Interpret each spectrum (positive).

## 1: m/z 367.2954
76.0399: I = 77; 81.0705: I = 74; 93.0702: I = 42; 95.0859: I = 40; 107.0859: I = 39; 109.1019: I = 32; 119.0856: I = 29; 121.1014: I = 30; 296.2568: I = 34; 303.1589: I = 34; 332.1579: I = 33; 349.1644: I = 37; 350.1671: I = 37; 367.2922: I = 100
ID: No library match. Formula candidates: C21H39N2O3+ (49% of fragment height). Low-mass fragments fit 119.0856 C9H11+, 109.1019 C8H13+, 107.0859 C8H11+, 95.0859 C7H11+, 93.0702 C7H9+, 81.0705 C6H9+, 76.0399 C2H6NO2+. tR 446 s.

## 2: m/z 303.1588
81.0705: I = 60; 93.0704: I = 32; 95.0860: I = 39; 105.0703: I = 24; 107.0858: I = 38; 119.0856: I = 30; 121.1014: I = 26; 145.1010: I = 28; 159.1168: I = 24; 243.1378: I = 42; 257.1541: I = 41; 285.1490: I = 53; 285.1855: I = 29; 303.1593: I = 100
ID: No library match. No formula scored well. Neutral losses: H2O to 285.1490, CH2O2 to 257.1541, C2H4O2 to 243.1378. Low-mass fragments fit 159.1168 C12H15+, 119.0856 C9H11+, 107.0858 C8H11+, 105.0703 C8H9+, 95.0860 C7H11+, 93.0704 C7H9+, 81.0705 C6H9+. tR 441 s.

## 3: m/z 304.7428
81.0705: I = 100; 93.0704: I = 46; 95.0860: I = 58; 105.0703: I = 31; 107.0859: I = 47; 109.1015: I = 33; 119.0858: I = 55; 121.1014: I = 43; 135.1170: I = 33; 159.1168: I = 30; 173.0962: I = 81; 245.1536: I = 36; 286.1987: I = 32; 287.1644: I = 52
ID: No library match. No formula scored well. Low-mass fragments fit 95.0860 C7H11+, 93.0704 C7H9+, 81.0705 C6H9+. tR 444 s.

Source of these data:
Source given for the study: environmental samples
Acquired on: Q Exactive
Preparation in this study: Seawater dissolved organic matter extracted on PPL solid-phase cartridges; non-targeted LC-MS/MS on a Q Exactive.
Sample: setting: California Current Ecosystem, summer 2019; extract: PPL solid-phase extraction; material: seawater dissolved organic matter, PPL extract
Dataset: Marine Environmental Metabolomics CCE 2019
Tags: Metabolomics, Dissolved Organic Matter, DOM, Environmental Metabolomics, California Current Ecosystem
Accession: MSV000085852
